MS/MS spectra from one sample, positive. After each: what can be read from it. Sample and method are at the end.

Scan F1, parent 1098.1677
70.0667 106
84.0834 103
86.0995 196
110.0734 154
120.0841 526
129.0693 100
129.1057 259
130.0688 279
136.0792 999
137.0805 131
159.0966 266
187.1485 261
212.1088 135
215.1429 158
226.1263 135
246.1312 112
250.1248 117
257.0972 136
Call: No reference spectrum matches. No confident formula. Low-mass fragments fit 70.0667 C4H8N+. RT = 305 s

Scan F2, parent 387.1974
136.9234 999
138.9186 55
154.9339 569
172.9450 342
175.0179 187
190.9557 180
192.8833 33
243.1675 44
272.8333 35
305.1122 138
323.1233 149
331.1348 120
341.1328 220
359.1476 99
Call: Best ion formula, uncertain: C21H27N2O5+. A better scan would help confirm this. Some main peaks are unassigned, so the spectrum may be mixed. RT = 348 s

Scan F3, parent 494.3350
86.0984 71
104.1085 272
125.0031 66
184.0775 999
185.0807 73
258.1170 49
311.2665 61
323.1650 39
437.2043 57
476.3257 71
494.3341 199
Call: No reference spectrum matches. No confident formula. Low-mass fragments fit 104.1085 C5H14NO+, 86.0984 C5H12N+. Often a marker: 104.1085 (choline); isomers are possible. RT = 372 s

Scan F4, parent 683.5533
117.0915 33
133.0867 39
135.1192 39
309.2836 486
310.2865 85
353.2725 999 C21H37O4+
354.2796 212
355.2799 44
393.2222 31
597.3835 31
619.3932 52
620.3906 36
641.9144 38
649.3745 30
665.3925 40
680.4202 92
680.7374 36
Call: Best ion formula, uncertain: C38H76NaO8+. A better scan would help confirm this. (p = 0.70). RT = 476 s

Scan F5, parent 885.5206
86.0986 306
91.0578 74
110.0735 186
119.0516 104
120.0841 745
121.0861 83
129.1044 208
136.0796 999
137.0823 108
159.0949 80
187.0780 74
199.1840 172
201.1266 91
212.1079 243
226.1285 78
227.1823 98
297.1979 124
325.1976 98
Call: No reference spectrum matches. No confident formula. Low-mass fragments fit 129.1044 C6H13N2O+. RT = 308 s

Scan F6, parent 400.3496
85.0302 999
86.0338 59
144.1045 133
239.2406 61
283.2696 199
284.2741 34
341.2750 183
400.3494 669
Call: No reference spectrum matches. No confident formula. Neutral losses: C3H9N to 341.2750. Low-mass fragments fit 85.0302 C4H5O2+. RT = 406 s

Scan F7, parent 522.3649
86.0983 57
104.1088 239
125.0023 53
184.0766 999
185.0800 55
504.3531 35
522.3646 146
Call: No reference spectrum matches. No confident formula. Low-mass fragments fit 104.1088 C5H14NO+, 86.0983 C5H12N+. Often a marker: 104.1088 (choline); isomers are possible. RT = 408 s

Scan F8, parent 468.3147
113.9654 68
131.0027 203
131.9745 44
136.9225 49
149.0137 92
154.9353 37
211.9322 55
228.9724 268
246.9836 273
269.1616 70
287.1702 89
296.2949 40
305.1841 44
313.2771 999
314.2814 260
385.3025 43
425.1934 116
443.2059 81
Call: Composition C22H47NO7P+; not identified further. A better scan would help confirm this. RT = 397 s

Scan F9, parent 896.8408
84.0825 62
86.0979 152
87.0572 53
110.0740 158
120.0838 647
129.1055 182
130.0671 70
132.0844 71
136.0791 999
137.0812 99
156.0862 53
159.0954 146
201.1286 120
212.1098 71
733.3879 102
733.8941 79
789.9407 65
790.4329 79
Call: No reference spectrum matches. No confident formula. Low-mass fragments fit 87.0572 C3H7N2O+, 86.0979 C5H12N+, 84.0825 C5H10N+. Often a marker: 86.0979 (leucine or isoleucine immonium); isomers are possible. RT = 322 s

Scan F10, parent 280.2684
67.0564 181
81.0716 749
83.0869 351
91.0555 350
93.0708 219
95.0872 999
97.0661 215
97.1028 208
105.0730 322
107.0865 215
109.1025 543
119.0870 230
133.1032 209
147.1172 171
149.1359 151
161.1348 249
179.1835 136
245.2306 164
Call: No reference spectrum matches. No confident formula. Neutral losses: H2O + NH3 to 245.2306. Low-mass fragments fit 97.1028 C7H13+, 95.0872 C7H11+, 81.0716 C6H9+. RT = 452 s

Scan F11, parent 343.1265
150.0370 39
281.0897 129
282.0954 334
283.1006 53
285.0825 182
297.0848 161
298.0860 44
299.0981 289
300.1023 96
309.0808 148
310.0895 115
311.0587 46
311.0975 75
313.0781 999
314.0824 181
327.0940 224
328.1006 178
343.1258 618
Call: Reads as metal adduct ion. (p = 0.62). RT = 326 s

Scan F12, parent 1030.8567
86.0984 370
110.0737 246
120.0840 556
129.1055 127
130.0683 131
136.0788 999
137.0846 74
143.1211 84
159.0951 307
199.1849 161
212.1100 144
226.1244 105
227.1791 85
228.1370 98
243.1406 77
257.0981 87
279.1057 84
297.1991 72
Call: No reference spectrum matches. No confident formula. Low-mass fragments fit 86.0984 C5H12N+. Often a marker: 86.0984 (leucine or isoleucine immonium); isomers are possible. RT = 315 s

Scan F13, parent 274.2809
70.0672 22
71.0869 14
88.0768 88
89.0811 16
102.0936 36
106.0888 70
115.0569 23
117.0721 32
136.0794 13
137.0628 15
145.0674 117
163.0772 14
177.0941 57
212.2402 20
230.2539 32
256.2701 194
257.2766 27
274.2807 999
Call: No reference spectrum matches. No confident formula. Neutral losses: H2O to 256.2701. Low-mass fragments fit 71.0869 C5H11+. RT = 320 s

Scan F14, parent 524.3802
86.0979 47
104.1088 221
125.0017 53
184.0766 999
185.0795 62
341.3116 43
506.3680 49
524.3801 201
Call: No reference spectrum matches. Ranked ion formulas (unconfirmed): C33H50NO4+ (score 0.37, explains 88%). Low-mass fragments fit 104.1088 C5H14NO+. Often a marker: 104.1088 (choline); isomers are possible. RT = 436 s

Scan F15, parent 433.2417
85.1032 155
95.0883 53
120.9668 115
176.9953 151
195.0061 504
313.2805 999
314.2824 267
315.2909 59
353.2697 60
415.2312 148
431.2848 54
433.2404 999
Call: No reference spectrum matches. No confident formula. Neutral losses: H2O to 415.2312. Low-mass fragments fit 85.1032 C6H13+. RT = 420 s

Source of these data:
Organism or sample type: Homo sapiens
MS platform: maXis
Material: saliva
Time: time point 9
Extract: methanol
Data set: SEED - Saliva Metabolomics
Accession: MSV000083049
